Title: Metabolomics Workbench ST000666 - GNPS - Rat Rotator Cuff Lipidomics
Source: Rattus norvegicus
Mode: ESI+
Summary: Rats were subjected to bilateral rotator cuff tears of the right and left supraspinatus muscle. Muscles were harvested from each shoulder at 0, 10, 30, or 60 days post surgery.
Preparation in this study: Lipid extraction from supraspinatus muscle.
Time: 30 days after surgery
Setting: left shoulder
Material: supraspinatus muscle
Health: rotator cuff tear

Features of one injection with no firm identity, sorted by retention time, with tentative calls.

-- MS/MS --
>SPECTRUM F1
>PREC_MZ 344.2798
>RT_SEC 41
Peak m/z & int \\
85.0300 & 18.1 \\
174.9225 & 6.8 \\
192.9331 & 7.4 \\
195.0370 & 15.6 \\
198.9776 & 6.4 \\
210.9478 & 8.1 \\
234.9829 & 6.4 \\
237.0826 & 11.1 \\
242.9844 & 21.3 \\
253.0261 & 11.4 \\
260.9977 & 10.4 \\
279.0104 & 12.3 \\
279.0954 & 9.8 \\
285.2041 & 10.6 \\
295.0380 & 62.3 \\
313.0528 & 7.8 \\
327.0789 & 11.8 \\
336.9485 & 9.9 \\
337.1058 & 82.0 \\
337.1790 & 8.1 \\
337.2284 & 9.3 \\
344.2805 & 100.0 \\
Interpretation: Tentative composition C19H38NO4+. Much of the strong signal is not assigned to this ion.

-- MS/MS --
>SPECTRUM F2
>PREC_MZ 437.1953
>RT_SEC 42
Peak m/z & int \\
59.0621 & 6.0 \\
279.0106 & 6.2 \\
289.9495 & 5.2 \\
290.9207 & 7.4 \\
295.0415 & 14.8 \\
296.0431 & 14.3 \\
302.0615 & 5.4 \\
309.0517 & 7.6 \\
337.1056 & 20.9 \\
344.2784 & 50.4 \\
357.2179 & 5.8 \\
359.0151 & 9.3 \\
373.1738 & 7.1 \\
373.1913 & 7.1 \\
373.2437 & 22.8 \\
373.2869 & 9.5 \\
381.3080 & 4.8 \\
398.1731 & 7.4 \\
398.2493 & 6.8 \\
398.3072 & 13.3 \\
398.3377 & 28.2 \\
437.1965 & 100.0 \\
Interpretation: Tentative composition C24H30NaO6+. This ion alone may not settle the call.

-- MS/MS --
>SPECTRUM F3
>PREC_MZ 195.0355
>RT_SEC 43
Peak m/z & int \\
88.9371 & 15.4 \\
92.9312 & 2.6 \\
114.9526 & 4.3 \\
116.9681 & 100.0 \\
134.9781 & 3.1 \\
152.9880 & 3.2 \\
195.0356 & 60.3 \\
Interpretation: Likely inorganic or metal-containing ion.

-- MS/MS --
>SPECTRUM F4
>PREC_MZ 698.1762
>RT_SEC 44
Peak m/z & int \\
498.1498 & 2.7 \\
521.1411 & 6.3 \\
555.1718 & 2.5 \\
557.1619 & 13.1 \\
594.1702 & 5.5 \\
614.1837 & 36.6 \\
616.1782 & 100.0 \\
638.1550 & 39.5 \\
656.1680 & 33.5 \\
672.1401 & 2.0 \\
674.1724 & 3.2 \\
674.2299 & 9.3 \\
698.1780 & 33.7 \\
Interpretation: Precursor loses C2H2O to 656.1680, C2H4O2 to 638.1550.

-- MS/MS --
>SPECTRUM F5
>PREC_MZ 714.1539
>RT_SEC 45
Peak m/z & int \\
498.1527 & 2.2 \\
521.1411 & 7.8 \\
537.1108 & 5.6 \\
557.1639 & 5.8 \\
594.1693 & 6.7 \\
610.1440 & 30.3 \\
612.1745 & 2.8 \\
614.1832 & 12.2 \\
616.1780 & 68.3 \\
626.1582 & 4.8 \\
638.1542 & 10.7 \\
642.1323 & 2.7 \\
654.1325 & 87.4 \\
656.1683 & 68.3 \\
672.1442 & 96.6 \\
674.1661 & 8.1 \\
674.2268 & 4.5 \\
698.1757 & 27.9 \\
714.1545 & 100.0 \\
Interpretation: Precursor loses C2H2O to 672.1442, C2H4O2 to 654.1325, H3PO4 to 616.1780.

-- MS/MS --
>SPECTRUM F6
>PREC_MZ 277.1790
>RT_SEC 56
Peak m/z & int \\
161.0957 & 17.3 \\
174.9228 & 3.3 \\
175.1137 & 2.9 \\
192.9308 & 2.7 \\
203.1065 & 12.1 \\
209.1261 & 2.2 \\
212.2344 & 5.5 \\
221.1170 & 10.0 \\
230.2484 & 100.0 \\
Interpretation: The ion is C17H25O3+. A better scan would help confirm this. Much of the strong signal is not assigned to this ion.

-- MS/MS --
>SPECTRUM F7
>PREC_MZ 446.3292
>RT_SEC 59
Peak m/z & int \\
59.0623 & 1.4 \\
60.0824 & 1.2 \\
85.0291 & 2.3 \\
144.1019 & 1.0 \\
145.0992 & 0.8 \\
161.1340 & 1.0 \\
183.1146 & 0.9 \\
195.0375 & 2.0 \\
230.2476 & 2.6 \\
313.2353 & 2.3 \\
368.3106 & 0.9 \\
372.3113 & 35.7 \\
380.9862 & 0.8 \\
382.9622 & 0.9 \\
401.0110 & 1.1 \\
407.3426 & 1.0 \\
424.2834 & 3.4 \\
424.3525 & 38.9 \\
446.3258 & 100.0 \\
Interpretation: Tentative composition C27H44NO4+. A better scan would help confirm this.

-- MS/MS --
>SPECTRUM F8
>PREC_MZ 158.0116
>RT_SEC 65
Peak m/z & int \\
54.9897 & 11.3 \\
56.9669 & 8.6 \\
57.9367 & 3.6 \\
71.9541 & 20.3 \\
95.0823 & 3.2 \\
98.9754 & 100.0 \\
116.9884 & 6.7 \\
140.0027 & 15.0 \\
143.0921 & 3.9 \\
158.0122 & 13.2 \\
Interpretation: Likely inorganic or metal-containing ion.

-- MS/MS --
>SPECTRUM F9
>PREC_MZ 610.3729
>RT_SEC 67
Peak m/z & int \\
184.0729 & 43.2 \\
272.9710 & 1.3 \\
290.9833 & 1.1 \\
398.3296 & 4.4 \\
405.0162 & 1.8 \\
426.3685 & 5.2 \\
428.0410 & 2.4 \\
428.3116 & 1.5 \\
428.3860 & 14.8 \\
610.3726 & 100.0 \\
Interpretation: Probably PC 21:1;O2, C29H56NO10P, as [M+H]+.
Assigned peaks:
184.0729 = C5H15NO4P+
610.3726 = C29H57NO10P+ precursor

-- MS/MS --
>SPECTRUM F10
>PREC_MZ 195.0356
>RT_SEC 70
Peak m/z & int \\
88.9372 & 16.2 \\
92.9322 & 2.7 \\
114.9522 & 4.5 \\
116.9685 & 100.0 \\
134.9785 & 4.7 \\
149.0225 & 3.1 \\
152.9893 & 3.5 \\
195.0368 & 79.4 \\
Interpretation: Likely inorganic or metal-containing ion.

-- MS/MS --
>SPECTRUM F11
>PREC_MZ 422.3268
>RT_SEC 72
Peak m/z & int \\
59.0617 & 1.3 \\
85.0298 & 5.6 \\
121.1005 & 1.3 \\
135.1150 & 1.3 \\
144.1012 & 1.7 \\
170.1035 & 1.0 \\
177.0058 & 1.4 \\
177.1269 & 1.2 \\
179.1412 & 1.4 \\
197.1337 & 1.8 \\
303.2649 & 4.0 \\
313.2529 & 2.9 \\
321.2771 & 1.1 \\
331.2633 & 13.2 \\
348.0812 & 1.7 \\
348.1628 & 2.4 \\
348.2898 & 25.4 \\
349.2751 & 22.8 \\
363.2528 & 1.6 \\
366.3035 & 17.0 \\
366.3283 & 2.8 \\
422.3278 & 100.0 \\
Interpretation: Tentative composition C25H44NO4+.
Assigned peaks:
121.1005 = C9H13+
144.1012 = C7H14NO2+
177.1269 = C12H17O+
197.1337 = C15H17+
313.2529 = C22H33O+
331.2633 = C22H35O2+ (loss of C3H9NO2)
348.2898 = C22H38NO2+ (loss of C3H6O2)
349.2751 = C22H37O3+ (loss of C3H7NO)
363.2528 = C22H35O4+ (loss of C3H9N)
422.3278 = C25H44NO4+ precursor

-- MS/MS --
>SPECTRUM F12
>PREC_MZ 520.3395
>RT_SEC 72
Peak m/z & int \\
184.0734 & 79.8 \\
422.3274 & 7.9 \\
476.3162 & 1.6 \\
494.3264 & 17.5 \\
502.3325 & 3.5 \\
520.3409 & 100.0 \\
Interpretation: Likely formula C26H50NO7P ([M+H]+, ion C26H51NO7P+). Likely class: Glycerophospholipids.
Assigned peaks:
184.0734 = C5H15NO4P+
422.3274 = C25H44NO4+ (loss of CH7O3P)
494.3264 = C24H49NO7P+ (loss of C2H2)
502.3325 = C26H49NO6P+ (loss of H2O)
520.3409 = C26H51NO7P+ precursor

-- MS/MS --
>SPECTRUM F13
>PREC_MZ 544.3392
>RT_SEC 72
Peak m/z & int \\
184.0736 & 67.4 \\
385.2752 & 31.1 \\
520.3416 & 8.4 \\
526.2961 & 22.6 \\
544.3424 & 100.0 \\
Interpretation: A weak lead: LPC 20:4, C28H50NO7P, [M+H]+.
Assigned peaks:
184.0736 = C5H15NO4P+
385.2752 = C25H37O3+
544.3424 = C28H51NO7P+ precursor

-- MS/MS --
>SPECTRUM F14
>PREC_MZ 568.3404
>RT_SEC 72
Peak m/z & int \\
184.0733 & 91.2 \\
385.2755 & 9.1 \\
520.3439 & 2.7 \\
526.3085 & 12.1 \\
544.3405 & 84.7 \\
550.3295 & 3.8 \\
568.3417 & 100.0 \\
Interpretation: A weak lead: LPC 22:6, C30H50NO7P, [M+H]+.
Assigned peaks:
184.0733 = C5H15NO4P+
385.2755 = C25H37O3+
526.3085 = C28H47O7P+•
550.3295 = C30H49NO6P+ (loss of H2O)
568.3417 = C30H51NO7P+ precursor

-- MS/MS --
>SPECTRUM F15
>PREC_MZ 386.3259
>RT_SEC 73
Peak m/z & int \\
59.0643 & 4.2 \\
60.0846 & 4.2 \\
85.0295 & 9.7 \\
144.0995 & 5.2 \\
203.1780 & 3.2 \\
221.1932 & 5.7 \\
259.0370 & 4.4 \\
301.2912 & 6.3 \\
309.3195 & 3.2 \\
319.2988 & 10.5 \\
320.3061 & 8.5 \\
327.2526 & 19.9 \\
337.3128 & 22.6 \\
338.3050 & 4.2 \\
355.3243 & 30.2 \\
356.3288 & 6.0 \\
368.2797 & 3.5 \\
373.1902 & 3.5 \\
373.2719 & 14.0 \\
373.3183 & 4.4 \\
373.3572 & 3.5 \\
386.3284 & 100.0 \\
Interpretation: Tentative composition C22H44NO4+.

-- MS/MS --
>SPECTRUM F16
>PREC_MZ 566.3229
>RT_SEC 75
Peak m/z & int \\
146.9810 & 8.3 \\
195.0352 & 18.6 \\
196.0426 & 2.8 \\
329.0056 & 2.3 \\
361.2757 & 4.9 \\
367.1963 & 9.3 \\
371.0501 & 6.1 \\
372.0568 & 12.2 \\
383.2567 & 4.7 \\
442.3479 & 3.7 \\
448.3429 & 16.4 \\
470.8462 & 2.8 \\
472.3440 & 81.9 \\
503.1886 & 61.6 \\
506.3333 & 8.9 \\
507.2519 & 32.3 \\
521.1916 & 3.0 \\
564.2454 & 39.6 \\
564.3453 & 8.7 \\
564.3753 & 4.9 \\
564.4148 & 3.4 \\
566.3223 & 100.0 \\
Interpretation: The ion is C28H50NNaO7P+. A better scan would help confirm this.

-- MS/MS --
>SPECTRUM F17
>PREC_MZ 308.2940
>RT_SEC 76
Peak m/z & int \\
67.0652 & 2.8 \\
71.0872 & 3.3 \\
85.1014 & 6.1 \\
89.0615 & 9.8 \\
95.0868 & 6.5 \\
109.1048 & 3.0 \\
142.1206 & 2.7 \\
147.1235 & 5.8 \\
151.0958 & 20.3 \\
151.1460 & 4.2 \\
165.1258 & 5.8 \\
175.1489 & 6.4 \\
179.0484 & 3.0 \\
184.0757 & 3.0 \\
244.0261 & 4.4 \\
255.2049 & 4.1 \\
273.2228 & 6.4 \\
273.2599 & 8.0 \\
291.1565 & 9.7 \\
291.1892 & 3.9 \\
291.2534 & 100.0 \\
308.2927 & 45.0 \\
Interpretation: Tentative composition C20H38NO+. This spectrum alone may not be enough to confirm it.

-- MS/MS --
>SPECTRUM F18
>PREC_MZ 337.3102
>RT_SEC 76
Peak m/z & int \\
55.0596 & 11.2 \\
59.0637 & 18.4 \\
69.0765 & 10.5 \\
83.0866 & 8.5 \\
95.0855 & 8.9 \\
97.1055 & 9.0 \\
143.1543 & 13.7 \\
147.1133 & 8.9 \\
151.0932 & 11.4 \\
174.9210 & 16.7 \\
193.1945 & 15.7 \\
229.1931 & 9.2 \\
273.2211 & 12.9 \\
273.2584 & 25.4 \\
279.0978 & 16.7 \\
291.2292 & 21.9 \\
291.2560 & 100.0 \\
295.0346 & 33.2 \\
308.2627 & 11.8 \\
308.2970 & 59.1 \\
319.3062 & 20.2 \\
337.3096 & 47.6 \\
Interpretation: Tentative composition C22H41O2+. Much of the strong signal is not assigned to this ion.

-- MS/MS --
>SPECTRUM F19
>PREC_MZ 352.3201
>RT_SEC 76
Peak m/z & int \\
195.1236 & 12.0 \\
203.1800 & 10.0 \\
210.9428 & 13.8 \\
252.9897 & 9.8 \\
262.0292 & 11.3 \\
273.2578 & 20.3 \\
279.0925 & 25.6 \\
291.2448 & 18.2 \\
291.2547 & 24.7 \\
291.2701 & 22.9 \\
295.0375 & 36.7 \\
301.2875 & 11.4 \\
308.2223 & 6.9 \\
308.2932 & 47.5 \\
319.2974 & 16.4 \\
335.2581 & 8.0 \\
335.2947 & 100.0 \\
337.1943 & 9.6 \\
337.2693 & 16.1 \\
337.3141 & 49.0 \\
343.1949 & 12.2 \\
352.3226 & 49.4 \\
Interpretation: Precursor loses NH3 to 335.2947.

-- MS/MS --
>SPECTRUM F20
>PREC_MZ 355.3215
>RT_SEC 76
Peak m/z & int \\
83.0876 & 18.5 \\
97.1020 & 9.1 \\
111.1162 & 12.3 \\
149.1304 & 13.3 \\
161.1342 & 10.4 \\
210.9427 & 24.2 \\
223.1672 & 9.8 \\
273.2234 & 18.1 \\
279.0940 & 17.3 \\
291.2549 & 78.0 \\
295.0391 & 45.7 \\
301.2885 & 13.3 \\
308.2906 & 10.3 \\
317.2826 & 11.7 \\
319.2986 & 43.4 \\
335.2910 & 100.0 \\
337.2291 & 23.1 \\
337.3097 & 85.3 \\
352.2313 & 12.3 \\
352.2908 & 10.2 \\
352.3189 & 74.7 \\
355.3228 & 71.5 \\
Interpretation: Tentative composition C22H43O3+. Much of the strong signal is not assigned to this ion.

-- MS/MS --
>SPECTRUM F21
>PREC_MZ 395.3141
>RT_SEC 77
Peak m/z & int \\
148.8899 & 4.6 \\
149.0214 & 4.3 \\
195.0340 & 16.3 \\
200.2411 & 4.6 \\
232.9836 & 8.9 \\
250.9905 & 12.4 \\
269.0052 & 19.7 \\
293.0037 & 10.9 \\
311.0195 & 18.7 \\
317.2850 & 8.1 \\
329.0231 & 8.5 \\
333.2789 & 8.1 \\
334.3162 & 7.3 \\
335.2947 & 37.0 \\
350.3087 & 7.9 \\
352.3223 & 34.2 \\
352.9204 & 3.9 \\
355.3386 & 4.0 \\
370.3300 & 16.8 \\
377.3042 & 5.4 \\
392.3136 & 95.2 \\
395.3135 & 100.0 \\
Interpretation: Tentative composition C22H44NaO4+. This ion alone may not settle the call. Much of the strong signal is not assigned to this ion.

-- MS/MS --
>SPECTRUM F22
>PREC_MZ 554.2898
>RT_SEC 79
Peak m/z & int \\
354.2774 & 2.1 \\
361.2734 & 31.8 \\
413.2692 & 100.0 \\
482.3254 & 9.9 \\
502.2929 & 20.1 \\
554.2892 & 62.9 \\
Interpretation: Precursor loses C2H8NO4P to 413.2692. Formula candidates: C27H44N3O7S+ (82% of fragment height).
